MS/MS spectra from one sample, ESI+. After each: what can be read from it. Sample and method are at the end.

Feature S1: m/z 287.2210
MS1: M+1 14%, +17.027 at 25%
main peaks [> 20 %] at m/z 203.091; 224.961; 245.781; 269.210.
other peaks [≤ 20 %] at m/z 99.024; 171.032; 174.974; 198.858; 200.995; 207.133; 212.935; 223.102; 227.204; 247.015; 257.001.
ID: Ion formula probably C16H31O4+. Much of the strong signal is not assigned to this ion. tR 8.2 min. Collision energy 35.

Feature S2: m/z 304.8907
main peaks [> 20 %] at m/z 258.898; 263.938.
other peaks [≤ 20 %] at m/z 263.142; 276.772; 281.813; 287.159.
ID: Reads as inorganic or metal-containing ion. Estimated probability 0.65. tR 8.3 min. Collision energy 35.

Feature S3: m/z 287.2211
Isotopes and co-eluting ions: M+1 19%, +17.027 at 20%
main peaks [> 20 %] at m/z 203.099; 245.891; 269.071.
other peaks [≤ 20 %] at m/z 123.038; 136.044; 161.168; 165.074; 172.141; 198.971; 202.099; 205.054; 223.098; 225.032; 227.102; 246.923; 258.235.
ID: Ion formula probably C16H31O4+. A better scan would help confirm this. Much of the strong signal is not assigned to this ion. tR 8.3 min. Collision energy 35.

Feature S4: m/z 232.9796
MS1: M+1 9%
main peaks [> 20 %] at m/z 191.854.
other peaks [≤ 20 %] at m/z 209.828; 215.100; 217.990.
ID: Reads as inorganic or metal-containing ion. A better scan would help confirm this. Estimated probability 0.78. tR 8.3 min. Collision energy 35.

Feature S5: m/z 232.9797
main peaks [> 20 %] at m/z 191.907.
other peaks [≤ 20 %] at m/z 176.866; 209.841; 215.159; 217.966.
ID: Reads as inorganic or metal-containing ion. A better scan would help confirm this. Estimated probability 0.78. The spectrum may be mixed. tR 8.4 min. Collision energy 35.

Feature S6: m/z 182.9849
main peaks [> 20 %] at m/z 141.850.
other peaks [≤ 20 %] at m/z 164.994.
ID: Reads as inorganic or metal-containing ion. A better scan would help confirm this. Estimated probability 0.78. The spectrum may be mixed. tR 8.5 min. Collision energy 35.

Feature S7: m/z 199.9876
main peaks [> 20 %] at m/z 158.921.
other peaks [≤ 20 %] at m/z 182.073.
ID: Reads as inorganic or metal-containing ion. A better scan would help confirm this. Estimated probability 0.78. The spectrum may be mixed. tR 8.5 min. Collision energy 35.

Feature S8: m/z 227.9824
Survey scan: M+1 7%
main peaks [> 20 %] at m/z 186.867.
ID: Reads as inorganic or metal-containing ion. A better scan would help confirm this. Estimated probability 0.78. tR 8.5 min. Collision energy 35.

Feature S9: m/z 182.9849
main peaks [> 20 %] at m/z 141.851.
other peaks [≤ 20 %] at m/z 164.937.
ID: Reads as inorganic or metal-containing ion. A better scan would help confirm this. Estimated probability 0.78. The spectrum may be mixed. tR 8.6 min. Collision energy 35.

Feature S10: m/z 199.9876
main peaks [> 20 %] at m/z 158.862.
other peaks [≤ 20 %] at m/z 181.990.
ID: Reads as inorganic or metal-containing ion. Estimated probability 0.65. tR 8.6 min. Collision energy 35.

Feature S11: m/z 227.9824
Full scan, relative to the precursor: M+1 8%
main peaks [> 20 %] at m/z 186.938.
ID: Reads as inorganic or metal-containing ion. Estimated probability 0.65. tR 8.6 min. Collision energy 35.

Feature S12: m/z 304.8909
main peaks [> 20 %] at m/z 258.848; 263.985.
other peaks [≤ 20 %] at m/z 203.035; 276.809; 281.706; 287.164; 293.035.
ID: Reads as inorganic or metal-containing ion. Estimated probability 0.65. tR 8.7 min. Collision energy 35.

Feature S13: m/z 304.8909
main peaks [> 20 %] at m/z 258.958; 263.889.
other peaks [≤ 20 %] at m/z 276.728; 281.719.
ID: Reads as inorganic or metal-containing ion. Estimated probability 0.65. tR 8.8 min. Collision energy 35.

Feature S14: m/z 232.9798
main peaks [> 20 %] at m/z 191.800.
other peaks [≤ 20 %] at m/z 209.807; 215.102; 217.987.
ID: Reads as inorganic or metal-containing ion. A better scan would help confirm this. Estimated probability 0.78. tR 8.8 min. Collision energy 35.

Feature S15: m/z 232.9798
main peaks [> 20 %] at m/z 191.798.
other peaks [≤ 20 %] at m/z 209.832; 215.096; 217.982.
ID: Reads as inorganic or metal-containing ion. A better scan would help confirm this. Estimated probability 0.78. tR 8.9 min. Collision energy 35.

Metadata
Listed for the study as a whole: Petroselinum crispum, blank sample
Instrument: LTQ-FT (Thermo Fisher Scientific)
Run details: tissue: root; organism: Petroselinum crispum; cultivar: Paramount
Data set: LC-MS analysis of parsley
